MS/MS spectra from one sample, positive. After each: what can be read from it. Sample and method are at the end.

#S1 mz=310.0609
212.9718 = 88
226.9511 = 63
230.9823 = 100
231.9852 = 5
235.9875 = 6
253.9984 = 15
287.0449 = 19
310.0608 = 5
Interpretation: Reads as inorganic or metal-containing ion. Estimated probability 0.80. RT 4.8 min.

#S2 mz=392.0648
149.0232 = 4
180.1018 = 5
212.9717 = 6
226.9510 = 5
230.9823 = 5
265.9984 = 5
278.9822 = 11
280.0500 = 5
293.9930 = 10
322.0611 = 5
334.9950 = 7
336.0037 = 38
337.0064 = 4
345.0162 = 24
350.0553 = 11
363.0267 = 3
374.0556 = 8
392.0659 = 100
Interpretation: Precursor loses C2H2O to 350.0553. Tentative formulas, best first: C14H20NO8P2+ (score 0.42, explains 93%). RT 4.8 min.

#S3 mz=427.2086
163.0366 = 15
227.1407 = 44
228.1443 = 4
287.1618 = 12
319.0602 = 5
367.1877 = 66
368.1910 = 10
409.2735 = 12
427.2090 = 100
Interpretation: Tentatively CC(=O)OC1CC(=O)C2(C)C3CC4=C(OC(C)CC4=O)OC3(C)CCC2C1(C)C or a related isomer (C23H32O6, [M+Na]+). Estimated probability 0.52. RT 4.9 min.
Annotated peaks: 427.2090 C23H32NaO6+ precursor | 367.1877 C21H28NaO4+ (C2H4O2 lost) | 287.1618 C16H24NaO3+ | 227.1407 C14H20NaO+ | 163.0366 C7H8NaO3+

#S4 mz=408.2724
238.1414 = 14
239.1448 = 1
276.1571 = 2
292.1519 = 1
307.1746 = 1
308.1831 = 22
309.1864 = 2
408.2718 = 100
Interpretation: Tentative composition C21H39NNaO5+. Another ion of the same compound would help confirm this. Estimated probability 0.55. RT 4.9 min.
Annotated peaks: 408.2718 C21H39NNaO5+ precursor | 308.1831 C15H27NNaO4+ | 292.1519 C14H23NNaO4+ | 276.1571 C14H23NNaO3+ | 238.1414 C11H21NNaO3+

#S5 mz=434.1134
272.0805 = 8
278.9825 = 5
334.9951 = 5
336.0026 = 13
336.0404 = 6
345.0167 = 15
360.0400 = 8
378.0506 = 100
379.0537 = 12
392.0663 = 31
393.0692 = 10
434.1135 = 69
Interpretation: Precursor loses C3H6 to 392.0663, C4H8 to 378.0506. Tentative formulas, best first: C17H26NO8P2+ (score 0.42, explains 83%). RT 4.8 min.

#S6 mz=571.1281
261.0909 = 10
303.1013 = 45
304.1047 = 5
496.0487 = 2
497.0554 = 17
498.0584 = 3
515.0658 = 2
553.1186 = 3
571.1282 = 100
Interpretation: Tentative formulas, best first: C29H23N4O7S+ (score 0.22, explains 95%). RT 4.7 min.

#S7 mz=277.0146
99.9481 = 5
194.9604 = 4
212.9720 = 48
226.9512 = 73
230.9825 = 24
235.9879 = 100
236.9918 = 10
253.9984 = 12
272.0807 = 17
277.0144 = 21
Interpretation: Reads as inorganic or metal-containing ion. Estimated probability 0.80. RT 4.9 min.

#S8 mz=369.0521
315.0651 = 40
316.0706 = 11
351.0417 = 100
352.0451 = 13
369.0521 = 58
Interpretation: C20H14ClO5+; most likely C20H13ClO5 as [M+H]+. No structure assigned. Estimated probability 0.78. RT 4.8 min.
Annotated peaks: 369.0521 C20H14ClO5+ precursor | 351.0417 C20H12ClO4+ (H2O lost) | 315.0651 C20H11O4+ (H3ClO lost)
Ranked candidates for C20H13ClO5 [M+H]+: Altertromin B, O=C1C=Cc2c3c4c(c(O)ccc4c4ccc(O)c1c24)C(O)C(Cl)C3O (0.34) | something else (0.66)

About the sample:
Instrument: Q Exactive
Sample: run type: standard; method: C18 reverse phase, positive ESI, Q Exactive; extract: ethyl acetate; material: altertoxin II
Study: Chemical and Genetic Fungal Diversity
Repository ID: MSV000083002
